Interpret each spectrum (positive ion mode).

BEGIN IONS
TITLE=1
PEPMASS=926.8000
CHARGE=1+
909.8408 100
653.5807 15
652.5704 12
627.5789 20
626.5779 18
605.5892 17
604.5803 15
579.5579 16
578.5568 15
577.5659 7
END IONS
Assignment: Ion formula probably C59H106NO6+. What was isolated is the M+2 isotope of that ion. RT 4029 s.

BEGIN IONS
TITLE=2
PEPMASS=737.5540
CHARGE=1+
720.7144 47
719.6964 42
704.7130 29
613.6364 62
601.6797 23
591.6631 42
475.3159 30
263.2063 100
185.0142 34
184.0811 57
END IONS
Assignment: Ion formula probably C42H78N2O6P+. This scan alone may not settle the call. Much of the strong signal is not assigned to this ion. RT 3998 s.

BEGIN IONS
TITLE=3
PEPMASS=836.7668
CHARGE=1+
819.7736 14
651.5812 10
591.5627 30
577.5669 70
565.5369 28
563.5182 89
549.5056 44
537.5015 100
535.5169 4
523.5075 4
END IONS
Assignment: Composition C52H102NO6+; not identified further. This scan alone may not settle the call. RT 4083 s.

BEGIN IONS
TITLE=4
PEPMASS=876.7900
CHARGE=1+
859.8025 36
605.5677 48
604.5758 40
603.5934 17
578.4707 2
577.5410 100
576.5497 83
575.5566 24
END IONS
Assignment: Ion formula probably C55H104NO6+. What was isolated is the M+2 isotope of that ion. RT 4039 s.

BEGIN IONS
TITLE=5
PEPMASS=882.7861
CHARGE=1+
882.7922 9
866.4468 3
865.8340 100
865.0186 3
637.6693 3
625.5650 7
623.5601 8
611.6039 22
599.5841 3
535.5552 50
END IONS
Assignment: Ion formula probably C57H104NO5+. This scan alone may not settle the call. Much of the strong signal is not assigned to this ion. RT 4086 s.

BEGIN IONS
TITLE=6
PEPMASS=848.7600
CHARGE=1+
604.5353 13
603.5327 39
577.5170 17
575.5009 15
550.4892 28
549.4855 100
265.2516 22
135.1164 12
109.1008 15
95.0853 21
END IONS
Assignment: Ion formula probably C53H100NO6+. RT 4035 s.

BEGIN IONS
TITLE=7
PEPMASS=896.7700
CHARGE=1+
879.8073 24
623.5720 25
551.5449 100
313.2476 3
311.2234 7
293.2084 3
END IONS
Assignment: Ion formula probably C57H102NO6+. RT 4041 s.

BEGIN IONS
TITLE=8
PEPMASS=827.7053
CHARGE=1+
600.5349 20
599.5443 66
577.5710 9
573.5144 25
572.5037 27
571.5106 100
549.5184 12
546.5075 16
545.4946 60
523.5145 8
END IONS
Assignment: Composition C51H96NaO6+; not identified further. This scan alone may not settle the call. RT 4065 s.

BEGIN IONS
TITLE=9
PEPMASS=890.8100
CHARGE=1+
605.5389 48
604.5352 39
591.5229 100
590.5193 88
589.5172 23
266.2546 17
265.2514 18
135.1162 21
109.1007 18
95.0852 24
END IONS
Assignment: Ion formula probably C56H108NO6+. This scan alone may not settle the call. RT 4088 s.

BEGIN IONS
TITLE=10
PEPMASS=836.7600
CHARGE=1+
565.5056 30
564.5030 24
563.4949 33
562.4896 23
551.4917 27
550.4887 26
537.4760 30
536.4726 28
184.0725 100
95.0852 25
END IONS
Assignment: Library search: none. No confident formula. Low-mass fragments fit 95.0852 C7H11+. RT 4016 s.

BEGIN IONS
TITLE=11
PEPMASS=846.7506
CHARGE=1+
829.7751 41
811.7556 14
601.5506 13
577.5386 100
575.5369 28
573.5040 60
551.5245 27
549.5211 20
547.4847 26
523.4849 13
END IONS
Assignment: Ion formula probably C53H100NO6+. This scan alone may not settle the call. Estimated probability 0.78. RT 4021 s.

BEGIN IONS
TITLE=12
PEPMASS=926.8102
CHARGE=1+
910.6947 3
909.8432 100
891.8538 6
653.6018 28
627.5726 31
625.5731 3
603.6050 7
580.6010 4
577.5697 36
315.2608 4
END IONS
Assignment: Ion formula probably C59H108NO6+. Much of the strong signal is not assigned to this ion. RT 4097 s.

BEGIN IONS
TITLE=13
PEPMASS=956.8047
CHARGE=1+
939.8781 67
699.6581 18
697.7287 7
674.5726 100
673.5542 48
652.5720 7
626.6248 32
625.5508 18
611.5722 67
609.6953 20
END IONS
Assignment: Ion formula probably C63H106NO5+. This scan alone may not settle the call. RT 4047 s.

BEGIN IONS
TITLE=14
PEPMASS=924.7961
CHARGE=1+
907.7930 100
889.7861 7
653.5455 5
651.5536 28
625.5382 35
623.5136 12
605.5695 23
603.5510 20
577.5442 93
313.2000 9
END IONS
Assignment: Ion formula probably C59H106NO6+. This scan alone may not settle the call. Estimated probability 0.77. RT 4067 s.

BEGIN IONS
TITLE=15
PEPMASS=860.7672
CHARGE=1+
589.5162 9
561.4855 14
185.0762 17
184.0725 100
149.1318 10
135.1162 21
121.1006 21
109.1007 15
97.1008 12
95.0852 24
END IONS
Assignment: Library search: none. No confident formula. Low-mass fragments fit 135.1162 C10H15+, 121.1006 C9H13+, 95.0852 C7H11+. RT 4007 s.

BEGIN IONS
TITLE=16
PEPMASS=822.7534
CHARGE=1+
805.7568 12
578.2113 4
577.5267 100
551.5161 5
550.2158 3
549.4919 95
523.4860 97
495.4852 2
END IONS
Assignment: Composition C51H100NO6+; not identified further. RT 4045 s.

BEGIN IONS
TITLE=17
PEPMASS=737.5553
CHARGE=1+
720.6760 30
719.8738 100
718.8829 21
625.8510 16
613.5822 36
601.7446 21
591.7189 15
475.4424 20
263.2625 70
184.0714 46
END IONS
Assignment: Ion formula probably C42H78N2O6P+. This scan alone may not settle the call. RT 4057 s.

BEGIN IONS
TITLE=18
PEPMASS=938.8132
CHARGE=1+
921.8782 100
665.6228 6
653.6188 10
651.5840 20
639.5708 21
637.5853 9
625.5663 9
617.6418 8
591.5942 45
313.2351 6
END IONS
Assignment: Ion formula probably C60H108NO6+. RT 4093 s.

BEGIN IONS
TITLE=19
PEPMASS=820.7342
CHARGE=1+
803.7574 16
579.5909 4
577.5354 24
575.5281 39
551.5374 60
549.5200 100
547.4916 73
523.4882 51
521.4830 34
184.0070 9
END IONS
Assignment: Ion formula probably C51H98NO6+. RT 4016 s.

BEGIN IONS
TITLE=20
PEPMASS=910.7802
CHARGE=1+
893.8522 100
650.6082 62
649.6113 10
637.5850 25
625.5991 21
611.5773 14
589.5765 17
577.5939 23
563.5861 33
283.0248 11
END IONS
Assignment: Ion formula probably C58H104NO6+. RT 4010 s.

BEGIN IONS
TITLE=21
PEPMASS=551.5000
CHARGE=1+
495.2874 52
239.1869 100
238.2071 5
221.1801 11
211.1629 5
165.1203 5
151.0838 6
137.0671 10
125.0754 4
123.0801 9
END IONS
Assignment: Composition C35H67O4+; not identified further. This scan alone may not settle the call. RT 4073 s.

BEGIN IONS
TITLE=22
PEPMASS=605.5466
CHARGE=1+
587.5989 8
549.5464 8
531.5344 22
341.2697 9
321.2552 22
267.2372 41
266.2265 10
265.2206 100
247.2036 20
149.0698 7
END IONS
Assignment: Composition C39H73O4+; not identified further. This scan alone may not settle the call. RT 3992 s.

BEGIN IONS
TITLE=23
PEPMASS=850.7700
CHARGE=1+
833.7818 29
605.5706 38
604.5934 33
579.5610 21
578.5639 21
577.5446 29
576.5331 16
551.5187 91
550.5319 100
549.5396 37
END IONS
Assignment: Ion formula probably C53H102NO6+. What was isolated is the M+2 isotope of that ion. RT 4038 s.

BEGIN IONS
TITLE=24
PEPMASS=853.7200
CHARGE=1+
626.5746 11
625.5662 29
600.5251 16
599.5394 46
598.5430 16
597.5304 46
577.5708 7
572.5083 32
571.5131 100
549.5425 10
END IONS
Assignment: Composition C53H98NaO6+; not identified further. This scan alone may not settle the call. RT 4053 s.

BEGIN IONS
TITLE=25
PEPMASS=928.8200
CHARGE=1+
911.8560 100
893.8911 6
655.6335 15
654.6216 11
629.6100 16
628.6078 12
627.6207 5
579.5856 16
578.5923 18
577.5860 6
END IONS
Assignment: Ion formula probably C59H108NO6+. What was isolated is the M+2 isotope of that ion. RT 4100 s.

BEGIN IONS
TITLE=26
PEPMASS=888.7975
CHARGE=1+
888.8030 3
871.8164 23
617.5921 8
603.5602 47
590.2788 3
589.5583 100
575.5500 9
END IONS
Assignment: Ion formula probably C56H106NO6+. This scan alone may not settle the call. RT 4081 s.

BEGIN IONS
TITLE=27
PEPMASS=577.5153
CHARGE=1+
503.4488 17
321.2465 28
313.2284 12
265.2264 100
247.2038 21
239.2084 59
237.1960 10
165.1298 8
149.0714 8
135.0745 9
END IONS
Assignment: Composition C37H69O4+; not identified further. This scan alone may not settle the call. RT 3993 s.

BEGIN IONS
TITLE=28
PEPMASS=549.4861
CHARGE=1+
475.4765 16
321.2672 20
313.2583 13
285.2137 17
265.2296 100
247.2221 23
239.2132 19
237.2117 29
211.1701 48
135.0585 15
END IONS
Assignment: Composition C35H65O4+; not identified further. This scan alone may not settle the call. RT 4046 s.

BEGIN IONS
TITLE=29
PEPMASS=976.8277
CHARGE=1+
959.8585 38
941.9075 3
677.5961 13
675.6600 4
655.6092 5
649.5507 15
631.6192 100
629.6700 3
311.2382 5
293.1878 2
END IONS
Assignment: Ion formula probably C63H110NO6+. This scan alone may not settle the call. RT 4090 s.

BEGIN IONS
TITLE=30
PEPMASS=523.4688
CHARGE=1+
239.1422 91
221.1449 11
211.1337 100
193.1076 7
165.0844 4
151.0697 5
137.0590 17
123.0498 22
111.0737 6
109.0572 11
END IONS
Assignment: Composition C33H63O4+; not identified further. This scan alone may not settle the call. RT 4061 s.

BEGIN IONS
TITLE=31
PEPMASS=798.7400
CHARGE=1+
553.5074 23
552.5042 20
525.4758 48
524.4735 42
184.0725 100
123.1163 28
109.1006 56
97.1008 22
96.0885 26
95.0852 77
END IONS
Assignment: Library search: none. No confident formula. Low-mass fragments fit 123.1163 C9H15+, 109.1006 C8H13+, 95.0852 C7H11+. RT 4074 s.

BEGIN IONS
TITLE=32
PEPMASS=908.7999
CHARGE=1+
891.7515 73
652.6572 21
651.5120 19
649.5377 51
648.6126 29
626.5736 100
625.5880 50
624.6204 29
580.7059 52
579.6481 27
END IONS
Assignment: Ion formula probably C59H106NO5+. This scan alone may not settle the call. RT 4106 s.

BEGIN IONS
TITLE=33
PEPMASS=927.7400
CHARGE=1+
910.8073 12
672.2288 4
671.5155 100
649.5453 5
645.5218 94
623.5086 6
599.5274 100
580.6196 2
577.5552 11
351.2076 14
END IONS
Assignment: Composition C59H100NaO6+; not identified further. This scan alone may not settle the call. RT 4011 s.

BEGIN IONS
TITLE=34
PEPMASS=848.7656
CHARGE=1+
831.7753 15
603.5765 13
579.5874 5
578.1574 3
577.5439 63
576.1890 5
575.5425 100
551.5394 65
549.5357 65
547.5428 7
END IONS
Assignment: Composition C53H102NO6+; not identified further. This scan alone may not settle the call. RT 4098 s.

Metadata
Organism: Homo sapiens
Acquired on: LTQ Orbitrap Velos
Preparation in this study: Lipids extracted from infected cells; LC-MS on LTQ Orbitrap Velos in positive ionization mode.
Sample metadata: treatment: icSARS-CoV infection; material: cells; dose: MOI 5; time: 72 h post-infection; method: lipidomics, positive ionization, LTQ Orbitrap Velos; strain: 2B4
Data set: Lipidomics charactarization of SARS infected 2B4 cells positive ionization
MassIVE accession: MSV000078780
